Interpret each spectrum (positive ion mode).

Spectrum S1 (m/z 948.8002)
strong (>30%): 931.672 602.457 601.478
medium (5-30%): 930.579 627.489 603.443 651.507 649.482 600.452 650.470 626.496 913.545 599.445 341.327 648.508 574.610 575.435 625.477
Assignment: Tentative composition C61H106NO6+. Much of the strong signal is not assigned to this ion. tR 21.4 min.

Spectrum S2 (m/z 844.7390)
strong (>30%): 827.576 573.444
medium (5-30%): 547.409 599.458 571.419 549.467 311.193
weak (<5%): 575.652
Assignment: Tentative composition C53H98NO6+. Much of the strong signal is not assigned to this ion. tR 21.4 min.

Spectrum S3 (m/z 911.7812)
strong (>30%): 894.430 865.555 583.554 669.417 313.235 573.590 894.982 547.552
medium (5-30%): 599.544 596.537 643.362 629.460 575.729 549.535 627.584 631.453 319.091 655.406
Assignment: Tentative composition C57H103N2O6+. This ion alone may not settle the call. tR 21.4 min.

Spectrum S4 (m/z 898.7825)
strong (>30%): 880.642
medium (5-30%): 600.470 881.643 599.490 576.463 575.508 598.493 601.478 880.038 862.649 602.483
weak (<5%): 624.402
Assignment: Tentative composition C57H104NO6+. Much of the strong signal is not assigned to this ion. tR 21.5 min.

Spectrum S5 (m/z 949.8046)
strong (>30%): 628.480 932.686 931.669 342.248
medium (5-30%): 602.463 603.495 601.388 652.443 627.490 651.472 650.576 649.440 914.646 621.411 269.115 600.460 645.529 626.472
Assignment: Tentative composition C61H106NO6+. The selected precursor is its M+1 isotope peak. tR 21.5 min.

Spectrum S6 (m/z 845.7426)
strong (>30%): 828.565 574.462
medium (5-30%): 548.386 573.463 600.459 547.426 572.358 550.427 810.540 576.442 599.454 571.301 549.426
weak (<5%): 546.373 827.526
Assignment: Tentative composition C53H98NO6+. The selected precursor is its M+1 isotope peak. tR 21.6 min.

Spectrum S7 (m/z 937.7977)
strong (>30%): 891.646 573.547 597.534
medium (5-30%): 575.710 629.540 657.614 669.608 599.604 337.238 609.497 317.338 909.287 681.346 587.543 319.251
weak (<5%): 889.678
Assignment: Tentative composition C59H105N2O6+. This ion alone may not settle the call. tR 21.7 min.
Peak assignments: 337.238 = C20H33O4+ | 573.547 = C35H73O5+ | 587.543 = C39H71O3+ | 597.534 = C39H69N2O2+ | 599.604 = C37H79N2O3+ | 609.497 = C39H65N2O3+

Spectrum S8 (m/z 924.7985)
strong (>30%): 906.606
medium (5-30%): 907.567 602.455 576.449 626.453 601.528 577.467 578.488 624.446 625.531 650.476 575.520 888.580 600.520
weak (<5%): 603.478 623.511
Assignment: Tentative composition C59H106NO6+. Much of the strong signal is not assigned to this ion. tR 21.7 min.

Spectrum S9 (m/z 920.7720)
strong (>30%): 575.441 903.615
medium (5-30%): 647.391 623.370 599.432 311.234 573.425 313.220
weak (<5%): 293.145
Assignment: Tentative composition C59H102NO6+. tR 21.8 min.
Peak assignments: 311.234 = C22H31O+ | 575.441 = C39H59O3+ | 599.432 = C37H59O6+

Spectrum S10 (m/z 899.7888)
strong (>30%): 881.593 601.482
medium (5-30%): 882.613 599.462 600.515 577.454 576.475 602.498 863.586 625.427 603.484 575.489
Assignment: Tentative composition C57H104NO6+. The selected precursor is its M+1 isotope peak. tR 21.8 min.

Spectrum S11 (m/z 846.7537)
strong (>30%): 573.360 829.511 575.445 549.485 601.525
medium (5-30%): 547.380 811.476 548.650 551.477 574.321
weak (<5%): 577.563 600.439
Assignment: Tentative composition C53H100NO6+. Much of the strong signal is not assigned to this ion. tR 21.9 min.

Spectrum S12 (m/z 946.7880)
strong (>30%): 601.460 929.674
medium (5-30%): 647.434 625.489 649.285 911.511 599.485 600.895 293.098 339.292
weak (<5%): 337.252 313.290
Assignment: Tentative composition C61H104NO6+. tR 22.1 min.
Peak assignments: 293.098 = C22H13O+ | 313.290 = C23H37+ | 337.252 = C24H33O+ | 599.485 = C42H63O2+ | 601.460 = C41H61O3+

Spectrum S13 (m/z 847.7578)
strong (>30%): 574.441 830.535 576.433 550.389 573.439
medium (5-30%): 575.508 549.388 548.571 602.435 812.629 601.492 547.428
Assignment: Tentative composition C53H100NO6+. The selected precursor is its M+1 isotope peak. tR 22.1 min.

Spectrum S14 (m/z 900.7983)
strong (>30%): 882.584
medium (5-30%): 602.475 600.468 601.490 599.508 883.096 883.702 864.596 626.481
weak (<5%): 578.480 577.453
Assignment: Tentative composition C57H106NO6+. Much of the strong signal is not assigned to this ion. tR 22.2 min.

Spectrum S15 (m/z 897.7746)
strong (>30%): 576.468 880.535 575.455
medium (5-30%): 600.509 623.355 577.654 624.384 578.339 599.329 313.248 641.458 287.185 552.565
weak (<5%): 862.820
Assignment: Tentative composition C57H102NO6+. The selected precursor is its M+1 isotope peak. tR 22.4 min.

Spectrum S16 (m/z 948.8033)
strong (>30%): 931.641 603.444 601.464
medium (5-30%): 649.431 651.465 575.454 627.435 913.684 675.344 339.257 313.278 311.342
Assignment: Tentative composition C61H106NO6+. tR 22.4 min.
Peak assignments: 651.465 = C41H63O6+

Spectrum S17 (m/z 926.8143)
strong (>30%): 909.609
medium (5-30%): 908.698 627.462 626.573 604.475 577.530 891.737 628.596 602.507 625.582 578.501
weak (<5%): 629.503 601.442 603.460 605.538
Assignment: Tentative composition C59H108NO6+. Much of the strong signal is not assigned to this ion. tR 22.5 min.

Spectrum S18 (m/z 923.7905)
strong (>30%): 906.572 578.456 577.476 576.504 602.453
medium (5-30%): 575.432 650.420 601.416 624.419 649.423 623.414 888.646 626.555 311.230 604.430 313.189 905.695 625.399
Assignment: Tentative composition C59H104NO6+. The selected precursor is its M+1 isotope peak. tR 22.5 min.

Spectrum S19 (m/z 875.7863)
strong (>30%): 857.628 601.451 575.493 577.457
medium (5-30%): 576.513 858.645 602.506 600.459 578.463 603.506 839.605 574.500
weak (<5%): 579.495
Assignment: Tentative composition C55H104NO6+. The selected precursor is its M+1 isotope peak. tR 22.6 min.

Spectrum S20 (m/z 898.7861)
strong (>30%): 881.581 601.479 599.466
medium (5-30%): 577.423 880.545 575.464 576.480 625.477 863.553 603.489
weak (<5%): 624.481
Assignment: Tentative composition C57H104NO6+. Much of the strong signal is not assigned to this ion. tR 22.6 min.

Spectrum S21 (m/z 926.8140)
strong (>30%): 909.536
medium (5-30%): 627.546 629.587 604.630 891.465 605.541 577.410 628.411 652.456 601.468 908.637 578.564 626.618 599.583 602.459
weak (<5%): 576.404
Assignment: Tentative composition C59H108NO6+. Much of the strong signal is not assigned to this ion. tR 22.7 min.

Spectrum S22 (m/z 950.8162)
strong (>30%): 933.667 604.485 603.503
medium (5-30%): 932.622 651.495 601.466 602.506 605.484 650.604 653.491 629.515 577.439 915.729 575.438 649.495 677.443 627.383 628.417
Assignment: Tentative composition C61H108NO6+. tR 22.7 min.
Peak assignments: 603.503 = C38H67O5+ | 605.484 = C37H65O6+ | 629.515 = C40H69O5+ | 650.604 = C41H80NO4+ | 651.495 = C42H67O5+

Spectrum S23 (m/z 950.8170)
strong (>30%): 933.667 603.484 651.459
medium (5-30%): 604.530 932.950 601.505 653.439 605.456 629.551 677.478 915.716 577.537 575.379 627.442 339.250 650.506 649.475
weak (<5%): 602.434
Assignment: Tentative composition C61H108NO6+. Much of the strong signal is not assigned to this ion. tR 22.8 min.

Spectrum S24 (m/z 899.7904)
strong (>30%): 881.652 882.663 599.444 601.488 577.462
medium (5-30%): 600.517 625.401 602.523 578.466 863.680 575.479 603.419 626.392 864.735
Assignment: Tentative composition C57H104NO6+. The selected precursor is its M+1 isotope peak. tR 22.8 min.

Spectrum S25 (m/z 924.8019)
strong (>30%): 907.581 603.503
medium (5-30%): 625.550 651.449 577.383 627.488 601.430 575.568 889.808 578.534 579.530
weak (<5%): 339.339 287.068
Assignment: Tentative composition C59H106NO6+. Much of the strong signal is not assigned to this ion. tR 22.9 min.

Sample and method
Species: Mus musculus
MS platform: LTQ-FT Thermo Scientific
This injection: genotype: wild type; treatment: fed normal chow diet; material: hepatocyte lipid droplets; method: TG positive mode LC-MS, LTQ ion trap
Title: MetaboLights MTBLS26 - GNPS Lipidomic analysis of lipid droplets from murine hepatocytes reveals distinct signatures for nutritional stress.
